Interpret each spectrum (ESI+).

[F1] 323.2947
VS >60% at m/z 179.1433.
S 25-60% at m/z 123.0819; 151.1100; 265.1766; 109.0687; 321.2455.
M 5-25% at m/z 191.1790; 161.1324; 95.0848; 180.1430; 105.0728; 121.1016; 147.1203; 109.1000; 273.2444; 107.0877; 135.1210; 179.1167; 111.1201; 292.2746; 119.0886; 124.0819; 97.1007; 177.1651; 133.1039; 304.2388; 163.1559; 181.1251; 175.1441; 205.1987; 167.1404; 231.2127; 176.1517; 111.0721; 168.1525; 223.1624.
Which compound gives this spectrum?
Ion formula probably C21H39O2+. Much of the strong signal is not assigned to this ion. Retention 523 s.

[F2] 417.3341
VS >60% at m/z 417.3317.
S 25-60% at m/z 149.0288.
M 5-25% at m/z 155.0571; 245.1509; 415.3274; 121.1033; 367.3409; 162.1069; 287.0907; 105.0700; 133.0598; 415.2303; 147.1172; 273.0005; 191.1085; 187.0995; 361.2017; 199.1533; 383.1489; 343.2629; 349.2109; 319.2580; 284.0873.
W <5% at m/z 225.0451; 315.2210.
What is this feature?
Fragments with one fitting formula: 147.1172 C11H15+, 105.0700 C8H9+. No formula scored well. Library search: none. Retention 524 s.

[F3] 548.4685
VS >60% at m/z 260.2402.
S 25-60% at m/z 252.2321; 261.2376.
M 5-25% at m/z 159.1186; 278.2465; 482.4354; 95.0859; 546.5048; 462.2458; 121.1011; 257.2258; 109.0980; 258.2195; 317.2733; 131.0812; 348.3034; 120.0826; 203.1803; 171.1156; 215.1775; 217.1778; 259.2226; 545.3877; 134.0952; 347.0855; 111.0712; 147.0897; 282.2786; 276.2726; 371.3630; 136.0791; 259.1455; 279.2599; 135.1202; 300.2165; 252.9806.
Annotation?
Ion formula probably C34H62NO4+. Much of the strong signal is not assigned to this ion. Retention 528 s.

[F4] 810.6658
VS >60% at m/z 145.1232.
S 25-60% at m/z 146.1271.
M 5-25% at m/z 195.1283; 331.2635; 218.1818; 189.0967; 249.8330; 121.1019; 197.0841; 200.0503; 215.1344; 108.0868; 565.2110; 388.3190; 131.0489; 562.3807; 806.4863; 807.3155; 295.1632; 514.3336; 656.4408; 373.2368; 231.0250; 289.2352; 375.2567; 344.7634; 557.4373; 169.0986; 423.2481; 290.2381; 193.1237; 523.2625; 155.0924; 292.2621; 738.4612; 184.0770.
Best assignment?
Fragments with one fitting formula: 145.1232 C8H17O2+, 121.1019 C9H13+. No formula scored well. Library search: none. Retention 532 s.

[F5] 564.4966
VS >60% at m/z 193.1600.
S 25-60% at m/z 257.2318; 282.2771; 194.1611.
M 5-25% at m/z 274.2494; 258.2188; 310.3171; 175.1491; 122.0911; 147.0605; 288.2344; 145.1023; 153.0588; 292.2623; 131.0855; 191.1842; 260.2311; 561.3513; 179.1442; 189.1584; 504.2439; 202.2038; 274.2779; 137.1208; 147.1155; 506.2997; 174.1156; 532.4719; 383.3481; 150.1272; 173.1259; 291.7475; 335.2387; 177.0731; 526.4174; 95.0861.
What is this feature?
Neutral losses: CH4O to 532.4719. Fragments with one fitting formula: 145.1023 C11H13+, 131.0855 C10H11+, 95.0861 C7H11+. No formula scored well. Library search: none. Retention 547 s.

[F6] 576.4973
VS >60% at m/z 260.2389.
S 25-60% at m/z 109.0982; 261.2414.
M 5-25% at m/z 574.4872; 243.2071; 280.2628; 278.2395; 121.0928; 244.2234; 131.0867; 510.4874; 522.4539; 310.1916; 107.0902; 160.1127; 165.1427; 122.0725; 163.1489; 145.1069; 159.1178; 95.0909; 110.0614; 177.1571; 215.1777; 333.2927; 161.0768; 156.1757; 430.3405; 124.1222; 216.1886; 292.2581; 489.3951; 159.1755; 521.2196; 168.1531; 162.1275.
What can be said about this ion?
Ion formula probably C36H66NO4+. Retention 553 s.

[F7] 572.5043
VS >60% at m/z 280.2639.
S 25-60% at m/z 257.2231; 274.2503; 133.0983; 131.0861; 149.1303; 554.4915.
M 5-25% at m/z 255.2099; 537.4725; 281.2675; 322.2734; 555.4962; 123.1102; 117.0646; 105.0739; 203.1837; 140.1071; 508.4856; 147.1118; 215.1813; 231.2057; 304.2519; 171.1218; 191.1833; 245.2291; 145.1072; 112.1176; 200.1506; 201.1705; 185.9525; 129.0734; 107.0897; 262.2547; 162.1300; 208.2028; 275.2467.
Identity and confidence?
Neutral losses: H2O to 554.4915. Fragments with one fitting formula: 147.1118 C6H15N2O2+, 145.1072 C5H13N4O+, 131.0861 C10H11+, 117.0646 C4H9N2O2+. No formula scored well. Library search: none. Retention 563 s.

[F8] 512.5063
VS >60% at m/z 252.2686 [C17H34N+]; 270.2760; 494.4907 [C32H64NO2+].
S 25-60% at m/z 242.2479 [C15H32NO+].
M 5-25% at m/z 253.2670; 495.4965; 243.2541; 476.4791 [C32H62NO+]; 289.2924; 159.1191; 271.2788; 262.2558; 318.7759; 308.1027; 151.1542; 266.3145; 227.2483; 240.2691 [C16H34N+]; 241.2740; 358.3130; 492.2313; 408.7803; 495.4465; 509.2367; 510.6116; 410.2210; 274.1374; 266.2501 [C17H32NO+]; 272.2302; 477.4872; 427.2545.
W <5% at m/z 510.3239; 363.7829; 397.8035.
Annotation?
Likely formula C32H65NO3 ([M+H]+, ion C32H66NO3+). Class: Sphingolipids. This scan alone may not settle the call. Confidence 0.78. Retention 565 s.

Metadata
Organism or sample type: Oculina patagonica
Acquired on: maXis
Setting: 28 °C
Method: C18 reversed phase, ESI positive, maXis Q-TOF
Treatment: coral with the two vibrios in separate membranes
Material: coral tissue
Data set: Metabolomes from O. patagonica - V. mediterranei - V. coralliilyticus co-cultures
Keywords: Coral, vibrio, Coral bleaching
